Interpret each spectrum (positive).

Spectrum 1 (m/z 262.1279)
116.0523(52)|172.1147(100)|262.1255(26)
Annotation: Best ion formula, uncertain: C12H24NOS2+. Confidence 0.68. RT 624 s.
Structure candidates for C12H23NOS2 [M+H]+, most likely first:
  CCCCN(CCCC)C(=S)SCC(C)=O (in silico) (0.14)
  other (0.86)
Peak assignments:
  262.1255 = precursor
  172.1147 = C9H18NS+ (loss of C3H6OS)
  116.0523 = C5H10NS+ (loss of C7H14OS)

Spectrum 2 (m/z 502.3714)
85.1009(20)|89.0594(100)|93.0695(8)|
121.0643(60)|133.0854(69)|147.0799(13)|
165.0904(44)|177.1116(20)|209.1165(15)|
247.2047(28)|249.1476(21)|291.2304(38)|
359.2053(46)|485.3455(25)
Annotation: [M+NH4]+ of C27H48O7; a weak lead is CCCCCCCCCc1ccc(OCCOCCOCCOCCOCCOCCO)cc1 or something close to it. Likely class: Benzene and substituted derivatives. Confidence 0.51. RT 640 s.
Structure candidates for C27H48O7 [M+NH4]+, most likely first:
  CCCCCCC(C)(C)c1ccc(OCCOCCOCCOCCOCCOCCO)cc1 (0.21)
  CCCCCCCCCc1ccc(OCCOCCOCCOCCOCCOCCO)cc1 (0.14)
  other (0.65)
Peak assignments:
  485.3455 = C27H49O7+ (loss of NH3)
  359.2053 = C18H31O7+ (loss of C9H21N)
  249.1476 = C15H21O3+
  247.2047 = C17H27O+
  209.1165 = C12H17O3+
  165.0904 = C10H13O2+
  147.0799 = C10H11O+
  121.0643 = C8H9O+
  93.0695 = C7H9+
  85.1009 = C6H13+

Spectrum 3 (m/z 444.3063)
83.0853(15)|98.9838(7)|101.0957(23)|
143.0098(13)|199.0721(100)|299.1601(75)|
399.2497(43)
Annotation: C20H47NO7P+; most likely C20H43O7P as [M+NH4]+. No structure assigned. Confidence 0.84. RT 625 s.
Structure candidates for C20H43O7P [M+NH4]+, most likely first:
  CCCCCCOCCOP(=O)(OCCOCCCC)OCCOCCCC (in silico) (0.10)
  other (0.90)
Peak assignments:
  399.2497 = C18H40O7P+ (loss of C2H7N)
  299.1601 = C12H28O6P+ (loss of C8H19NO)
  199.0721 = C6H16O5P+
  143.0098 = C2H8O5P+
  101.0957 = C6H13O+
  98.9838 = H4O4P+
  83.0853 = C6H11+

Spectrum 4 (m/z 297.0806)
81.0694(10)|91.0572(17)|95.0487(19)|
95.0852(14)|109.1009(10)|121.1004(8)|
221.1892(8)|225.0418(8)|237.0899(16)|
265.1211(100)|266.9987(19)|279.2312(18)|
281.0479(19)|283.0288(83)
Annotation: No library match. No confident formula. Low-mass fragments fit 109.1009 C8H13+, 95.0852 C7H11+, 95.0487 C6H7O+, 81.0694 C6H9+. RT 629 s.

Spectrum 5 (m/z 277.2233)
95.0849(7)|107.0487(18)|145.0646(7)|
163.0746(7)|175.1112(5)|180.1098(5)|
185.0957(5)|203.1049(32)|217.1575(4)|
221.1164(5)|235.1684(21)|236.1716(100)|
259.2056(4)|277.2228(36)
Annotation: Composition C15H30N2NaO+; not identified further. Another ion of the same compound would help confirm this. Some main peaks are unassigned, so the spectrum may be mixed. RT 617 s.

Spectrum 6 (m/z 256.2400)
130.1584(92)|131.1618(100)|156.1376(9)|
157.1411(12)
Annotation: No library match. No confident formula. RT 616 s.

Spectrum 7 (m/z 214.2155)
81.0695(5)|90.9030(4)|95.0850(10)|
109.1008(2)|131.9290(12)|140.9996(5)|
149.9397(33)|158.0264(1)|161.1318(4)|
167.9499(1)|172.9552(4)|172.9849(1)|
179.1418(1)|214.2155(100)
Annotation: Best ion formula, uncertain: C13H28NO+. RT 618 s.

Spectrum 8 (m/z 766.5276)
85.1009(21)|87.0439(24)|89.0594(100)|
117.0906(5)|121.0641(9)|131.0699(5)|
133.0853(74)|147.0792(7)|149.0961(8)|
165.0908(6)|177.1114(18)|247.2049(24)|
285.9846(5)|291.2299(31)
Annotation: [M+NH4]+ of C39H72O13; a weak lead is CCCCCCCCCc1ccc(OCCOCCOCCOCCOCCOCCOCCOCCOCCOCCOCCOCCO)cc1 or something close to it. Confidence 0.52. RT 635 s.
Structure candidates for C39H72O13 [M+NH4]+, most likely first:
  CCCCCCCCCc1ccc(OCCOCCOCCOCCOCCOCCOCCOCCOCCOCCOCCOCCO)cc1 (0.33)
  CCCCCCC(C)(C)c1ccc(OCCOCCOCCOCCOCCOCCOCCOCCOCCOCCOCCOCCO)cc1 (0.04)
  other (0.63)
Peak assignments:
  291.2299 = C19H31O2+
  247.2049 = C17H27O+
  177.1114 = C8H17O4+
  165.0908 = C10H13O2+
  149.0961 = C10H13O+
  147.0792 = C10H11O+
  133.0853 = C6H13O3+
  131.0699 = C6H11O3+
  121.0641 = C8H9O+
  117.0906 = C6H13O2+
  89.0594 = C4H9O2+
  87.0439 = C4H7O2+
  85.1009 = C6H13+

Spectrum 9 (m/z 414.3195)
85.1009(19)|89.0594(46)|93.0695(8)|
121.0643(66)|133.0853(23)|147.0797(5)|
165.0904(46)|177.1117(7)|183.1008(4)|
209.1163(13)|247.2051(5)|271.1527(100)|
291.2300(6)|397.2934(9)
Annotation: C23H44NO5+; most likely C23H40O5 as [M+NH4]+. No structure assigned. Confidence 1.00. RT 641 s.
Structure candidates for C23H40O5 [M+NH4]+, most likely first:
  CCCCCCC(C)(C)c1ccc(OCCOCCOCCOCCO)cc1 (0.30)
  other (0.70)
Peak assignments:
  397.2934 = C23H41O5+ (loss of NH3)
  271.1527 = C14H23O5+ (loss of C9H21N)
  209.1163 = C12H17O3+
  183.1008 = C10H15O3+
  165.0904 = C10H13O2+
  147.0797 = C10H11O+
  121.0643 = C8H9O+
  93.0695 = C7H9+
  85.1009 = C6H13+

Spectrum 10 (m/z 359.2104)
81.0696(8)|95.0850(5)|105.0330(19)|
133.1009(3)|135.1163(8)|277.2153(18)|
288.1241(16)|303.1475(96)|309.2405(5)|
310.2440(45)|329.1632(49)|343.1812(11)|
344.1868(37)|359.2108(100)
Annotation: Best ion formula, uncertain: C24H27N2O+. Confidence 0.61. RT 638 s.
Peak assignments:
  359.2108 = precursor
  344.1868 = C23H24N2O+•
  329.1632 = C22H21N2O+ (loss of C2H6)
  303.1475 = C20H19N2O+ (loss of C4H8)
  288.1241 = C19H16N2O+•
  135.1163 = C10H15+
  105.0330 = C7H5O+
  95.0850 = C7H11+
  81.0696 = C6H9+

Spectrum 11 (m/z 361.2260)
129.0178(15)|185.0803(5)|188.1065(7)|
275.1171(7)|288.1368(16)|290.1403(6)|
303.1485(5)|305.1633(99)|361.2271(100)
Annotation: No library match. Tentative formulas, best first: C24H29N2O+ (80% of fragment height). If right, neutral C24H28N2O, [M+H]+. Assuming C24H29N2O+: fragment formulas: 305.1633 C20H21N2O+, 303.1485 C20H19N2O+, 288.1368 C20H18NO+, 275.1171 C18H15N2O+, 188.1065 C12H14NO+. Losses from the precursor: C4H8 to 305.1633. RT 634 s.

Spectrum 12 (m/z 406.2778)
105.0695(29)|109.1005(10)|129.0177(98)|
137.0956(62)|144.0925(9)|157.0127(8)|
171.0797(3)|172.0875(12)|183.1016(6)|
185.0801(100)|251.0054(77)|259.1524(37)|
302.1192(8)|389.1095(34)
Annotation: [M+NH4]+ of C20H36O7; a weak lead is CCCCCCOC(=O)C(O)(CC(=O)OCCCC)CC(=O)OCCCC or something close to it. Likely class: Carboxylic acids and derivatives. Confidence 0.53. RT 631 s.
Structure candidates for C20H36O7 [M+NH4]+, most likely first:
  CCCCCCOC(=O)C(O)(CC(=O)OCCCC)CC(=O)OCCCC (0.25)
  CCCCCCOC(=O)CC(O)(CC(=O)OCCCC)C(=O)OCCCC (in silico) (0.10)
  other (0.65)
Peak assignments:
  259.1524 = C13H23O5+ (loss of C7H17NO2)
  185.0801 = C9H13O4+
  183.1016 = C10H15O3+
  172.0875 = C12H12O+•
  157.0127 = C6H5O5+
  137.0956 = C9H13O+
  129.0177 = C5H5O4+
  109.1005 = C8H13+
  105.0695 = C8H9+

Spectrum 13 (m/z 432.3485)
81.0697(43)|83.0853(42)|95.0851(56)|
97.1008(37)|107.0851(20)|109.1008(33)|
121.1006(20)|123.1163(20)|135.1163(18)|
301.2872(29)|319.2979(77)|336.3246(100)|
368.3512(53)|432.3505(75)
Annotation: Best ion formula, uncertain: C24H50NO3S+. Confidence 0.76. RT 641 s.
Peak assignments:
  432.3505 = precursor
  368.3512 = C23H46NO2+ (loss of CH4OS)
  336.3246 = C22H42NO+ (loss of C2H8O2S)
  319.2979 = C22H39O+ (loss of C2H11NO2S)
  301.2872 = C22H37+ (loss of C2H13NO3S)
  135.1163 = C10H15+
  123.1163 = C9H15+
  121.1006 = C9H13+
  109.1008 = C8H13+
  107.0851 = C8H11+
  97.1008 = C7H13+
  95.0851 = C7H11+
  83.0853 = C6H11+
  81.0697 = C6H9+

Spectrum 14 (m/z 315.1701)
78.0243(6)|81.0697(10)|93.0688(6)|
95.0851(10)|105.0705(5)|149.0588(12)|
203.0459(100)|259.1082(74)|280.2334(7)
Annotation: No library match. Tentative formulas, best first: C16H28O4P+ (81% of fragment height). Losses from the precursor: C4H8 to 259.1082. Low-mass fragments fit 95.0851 C7H11+, 93.0688 C7H9+, 81.0697 C6H9+. RT 627 s.

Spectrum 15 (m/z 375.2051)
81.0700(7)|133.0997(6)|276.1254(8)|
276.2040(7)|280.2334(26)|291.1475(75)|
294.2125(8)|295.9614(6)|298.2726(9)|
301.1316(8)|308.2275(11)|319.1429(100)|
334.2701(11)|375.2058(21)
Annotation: C24H27N2O2+; most likely C24H26N2O2 as [M+H]+. No structure assigned. A better scan would help confirm this. Confidence 0.72. RT 639 s.
Peak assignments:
  375.2058 = precursor
  319.1429 = C20H19N2O2+ (loss of C4H8)
  301.1316 = C20H17N2O+ (loss of C4H10O)
  291.1475 = C19H19N2O+ (loss of C5H8O)
  133.0997 = C10H13+
  81.0700 = C6H9+

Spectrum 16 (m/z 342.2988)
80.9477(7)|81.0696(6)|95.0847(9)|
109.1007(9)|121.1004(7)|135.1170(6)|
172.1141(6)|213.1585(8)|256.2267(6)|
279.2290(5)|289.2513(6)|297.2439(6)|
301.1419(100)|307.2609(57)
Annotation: Composition C20H40NO3+; not identified further. A better scan would help confirm this. RT 631 s.

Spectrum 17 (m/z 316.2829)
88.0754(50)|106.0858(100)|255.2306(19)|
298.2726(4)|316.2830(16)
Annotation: [M+H]+ of C18H37NO3; probably N,N-bis(2-hydroxyethyl)tetradecanamide, CCCCCCCCCCCCCC(=O)N(CCO)CCO or a near isomer. Likely class: Fatty Acyls. Confidence 0.73. RT 620 s.
Structure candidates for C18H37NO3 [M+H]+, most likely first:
  N,N-bis(2-hydroxyethyl)tetradecanamide, CCCCCCCCCCCCCC(=O)N(CCO)CCO (0.73)
  other (0.27)
Peak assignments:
  316.2830 = precursor
  255.2306 = C16H31O2+ (loss of C2H7NO)
  106.0858 = C4H12NO2+
  88.0754 = C4H10NO+

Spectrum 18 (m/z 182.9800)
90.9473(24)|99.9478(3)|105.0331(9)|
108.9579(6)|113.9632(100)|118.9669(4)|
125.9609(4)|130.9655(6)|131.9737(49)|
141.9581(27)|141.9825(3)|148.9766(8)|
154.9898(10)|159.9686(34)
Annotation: Likely inorganic or metal-containing ion. Confidence 0.80. RT 632 s.

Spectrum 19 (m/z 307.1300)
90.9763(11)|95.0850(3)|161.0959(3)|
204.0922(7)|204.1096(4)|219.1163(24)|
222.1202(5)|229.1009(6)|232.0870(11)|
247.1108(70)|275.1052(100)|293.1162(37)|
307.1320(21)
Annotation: Best ion formula, uncertain: C20H19O3+. Confidence 0.85. RT 620 s.
Peak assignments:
  307.1320 = precursor
  293.1162 = C19H17O3+ (loss of CH2)
  275.1052 = C19H15O2+ (loss of CH4O)
  247.1108 = C18H15O+ (loss of C2H4O2)
  232.0870 = C17H12O+•
  229.1009 = C18H13+ (loss of C2H6O3)
  219.1163 = C17H15+ (loss of C3H4O3)

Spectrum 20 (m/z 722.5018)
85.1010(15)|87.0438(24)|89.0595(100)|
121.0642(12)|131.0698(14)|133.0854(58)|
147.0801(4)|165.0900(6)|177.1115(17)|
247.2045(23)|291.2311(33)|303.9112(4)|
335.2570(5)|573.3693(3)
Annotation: [M+NH4]+ of C37H68O12; a weak lead is CCCCCCCCCc1ccc(OCCOCCOCCOCCOCCOCCOCCOCCOCCOCCOCCO)cc1 or something close to it. Confidence 0.52. RT 636 s.
Structure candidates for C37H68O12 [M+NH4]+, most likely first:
  CCCCCCCCCc1ccc(OCCOCCOCCOCCOCCOCCOCCOCCOCCOCCOCCO)cc1 (0.37)
  CCCCCCC(C)(C)c1ccc(OCCOCCOCCOCCOCCOCCOCCOCCOCCOCCOCCO)cc1 (0.11)
  CCC(C)CCC(CC)c1ccc(OCCOCCOCCOCCOCCOCCOCCOCCOCCOCCOCCO)cc1 (0.06)
  other (0.46)
Peak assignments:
  335.2570 = C21H35O3+
  291.2311 = C19H31O2+
  247.2045 = C17H27O+
  177.1115 = C8H17O4+
  165.0900 = C10H13O2+
  147.0801 = C10H11O+
  133.0854 = C6H13O3+
  131.0698 = C6H11O3+
  121.0642 = C8H9O+
  89.0595 = C4H9O2+
  87.0438 = C4H7O2+
  85.1010 = C6H13+

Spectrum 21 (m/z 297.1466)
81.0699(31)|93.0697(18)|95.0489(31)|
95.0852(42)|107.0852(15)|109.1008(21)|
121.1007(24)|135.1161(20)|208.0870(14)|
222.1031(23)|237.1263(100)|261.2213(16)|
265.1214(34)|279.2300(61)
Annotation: Best ion formula, uncertain: C19H21O3+. Confidence 0.72. RT 621 s.
Peak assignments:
  265.1214 = C18H17O2+ (loss of CH4O)
  237.1263 = C17H17O+ (loss of C2H4O2)
  222.1031 = C16H14O+•
  208.0870 = C15H12O+•
  135.1161 = C10H15+ (loss of C9H6O3)
  121.1007 = C9H13+ (loss of C10H8O3)
  109.1008 = C8H13+ (loss of C11H8O3)
  107.0852 = C8H11+ (loss of C11H10O3)
  95.0852 = C7H11+
  95.0489 = C6H7O+
  93.0697 = C7H9+
  81.0699 = C6H9+

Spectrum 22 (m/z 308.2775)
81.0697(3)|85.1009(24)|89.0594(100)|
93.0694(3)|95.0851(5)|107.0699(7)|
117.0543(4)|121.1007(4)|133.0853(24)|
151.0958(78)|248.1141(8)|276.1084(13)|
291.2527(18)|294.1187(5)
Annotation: [M+NH4]+ of C16H34O4; a weak lead is 2-[2-(2-decoxyethoxy)ethoxy]ethanol, CCCCCCCCCCOCCOCCOCCO or something close to it. Likely class: Organooxygen compounds. Confidence 0.55. RT 619 s.
Structure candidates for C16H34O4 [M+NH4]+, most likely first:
  2-[2-(2-decoxyethoxy)ethoxy]ethanol, CCCCCCCCCCOCCOCCOCCO (0.55)
  2-[2-[2-(8-methylnonoxy)ethoxy]ethoxy]ethanol, CC(C)CCCCCCCOCCOCCOCCO (0.11)
  other (0.34)
Peak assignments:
  291.2527 = C16H35O4+ (loss of NH3)
  151.0958 = C6H15O4+ (loss of C10H23N)
  121.1007 = C9H13+ (loss of C7H25NO4)
  107.0699 = C4H11O3+
  95.0851 = C7H11+
  85.1009 = C6H13+

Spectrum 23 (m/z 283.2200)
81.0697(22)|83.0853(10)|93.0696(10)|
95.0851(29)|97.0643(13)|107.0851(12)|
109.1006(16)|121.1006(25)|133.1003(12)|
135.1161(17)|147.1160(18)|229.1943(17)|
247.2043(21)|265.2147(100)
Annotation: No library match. No confident formula. Low-mass fragments fit 135.1161 C10H15+, 121.1006 C9H13+, 109.1006 C8H13+, 107.0851 C8H11+, 95.0851 C7H11+, 93.0696 C7H9+, 83.0853 C6H11+, 81.0697 C6H9+. RT 617 s.

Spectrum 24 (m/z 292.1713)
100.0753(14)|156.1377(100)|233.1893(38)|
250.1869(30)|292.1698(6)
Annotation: Best ion formula, uncertain: C17H26NOS+. Another ion of the same compound would help confirm this. Confidence 0.70. RT 626 s.
Peak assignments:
  292.1698 = precursor
  233.1893 = C16H25O+ (loss of CHNS)
  156.1377 = C9H18NO+ (loss of C8H8S)
  100.0753 = C5H10NO+ (loss of C12H16S)

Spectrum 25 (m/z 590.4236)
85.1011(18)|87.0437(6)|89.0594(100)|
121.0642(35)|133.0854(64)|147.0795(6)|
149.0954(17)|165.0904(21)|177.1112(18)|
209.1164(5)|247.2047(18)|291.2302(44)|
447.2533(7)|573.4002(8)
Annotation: [M+NH4]+ of C31H56O9; a weak lead is CCCCCCCCCc1ccc(OCCOCCOCCOCCOCCOCCOCCOCCO)cc1 or something close to it. Likely class: Phenol ethers. Confidence 0.52. RT 640 s.
Structure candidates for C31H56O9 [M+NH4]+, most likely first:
  CCCCCCCCCc1ccc(OCCOCCOCCOCCOCCOCCOCCOCCO)cc1 (0.30)
  CCCCCCC(C)(C)c1ccc(OCCOCCOCCOCCOCCOCCOCCOCCO)cc1 (0.20)
  other (0.50)
Peak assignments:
  291.2302 = C19H31O2+
  247.2047 = C17H27O+
  209.1164 = C12H17O3+
  165.0904 = C10H13O2+
  149.0954 = C10H13O+
  147.0795 = C10H11O+
  121.0642 = C8H9O+
  87.0437 = C4H7O2+
  85.1011 = C6H13+

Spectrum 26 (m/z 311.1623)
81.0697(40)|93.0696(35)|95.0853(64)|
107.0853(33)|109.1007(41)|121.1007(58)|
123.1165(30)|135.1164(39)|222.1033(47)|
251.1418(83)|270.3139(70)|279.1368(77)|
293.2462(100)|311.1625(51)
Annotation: Composition C20H23O3+; not identified further. A better scan would help confirm this. Confidence 0.97. RT 634 s.
Peak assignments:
  311.1625 = precursor
  279.1368 = C19H19O2+ (loss of CH4O)
  251.1418 = C18H19O+ (loss of C2H4O2)
  222.1033 = C16H14O+•
  135.1164 = C10H15+ (loss of C10H8O3)
  123.1165 = C9H15+ (loss of C11H8O3)
  121.1007 = C9H13+ (loss of C11H10O3)
  109.1007 = C8H13+
  107.0853 = C8H11+
  95.0853 = C7H11+
  93.0696 = C7H9+
  81.0697 = C6H9+

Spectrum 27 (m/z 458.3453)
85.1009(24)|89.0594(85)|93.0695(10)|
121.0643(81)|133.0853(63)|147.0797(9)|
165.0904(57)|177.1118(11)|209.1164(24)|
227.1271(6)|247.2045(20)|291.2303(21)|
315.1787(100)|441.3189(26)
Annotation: [M+NH4]+ of C25H44O6; a weak lead is CCCCCCCCCc1ccc(OCCOCCOCCOCCOCCO)cc1 or something close to it. Likely class: Benzene and substituted derivatives. Confidence 0.51. RT 641 s.
Structure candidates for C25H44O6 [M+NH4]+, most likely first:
  CCCCCCC(C)(C)c1ccc(OCCOCCOCCOCCOCCO)cc1 (0.28)
  CCCCCCCCCc1ccc(OCCOCCOCCOCCOCCO)cc1 (0.14)
  other (0.58)
Peak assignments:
  441.3189 = C25H45O6+ (loss of NH3)
  315.1787 = C16H27O6+ (loss of C9H21N)
  247.2045 = C17H27O+
  227.1271 = C12H19O4+
  209.1164 = C12H17O3+
  165.0904 = C10H13O2+
  147.0797 = C10H11O+
  121.0643 = C8H9O+
  93.0695 = C7H9+
  85.1009 = C6H13+

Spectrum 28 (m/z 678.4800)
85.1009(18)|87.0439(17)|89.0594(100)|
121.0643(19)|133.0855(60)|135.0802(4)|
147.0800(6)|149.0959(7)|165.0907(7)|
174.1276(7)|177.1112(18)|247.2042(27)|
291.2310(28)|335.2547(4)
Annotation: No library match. No confident formula. Low-mass fragments fit 174.1276 C12H16N+, 165.0907 C10H13O2+, 149.0959 C10H13O+, 133.0855 C6H13O3+, 121.0643 C8H9O+, 89.0594 C4H9O2+, 87.0439 C4H7O2+, 85.1009 C6H13+. Commonly read as 133.0855 (polyethylene glycol unit), 89.0594 (polyethylene glycol unit), though other structures fit. RT 637 s.

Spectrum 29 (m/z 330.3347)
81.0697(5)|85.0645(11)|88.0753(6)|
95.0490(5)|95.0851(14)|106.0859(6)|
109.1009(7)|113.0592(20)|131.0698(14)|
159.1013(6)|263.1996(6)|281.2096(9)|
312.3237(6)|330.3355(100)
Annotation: Composition C20H44NO2+; not identified further. RT 623 s.

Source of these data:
Source given for the study: environmental samples
Instrument: Q Exactive
Run details: extract: solid phase extraction (PPL), methanol; material: soil dissolved organic matter; setting: Amazon rain-forest soil; method: C18 reverse phase, positive mode, Q Exactive
Project: Soil DOM
Repository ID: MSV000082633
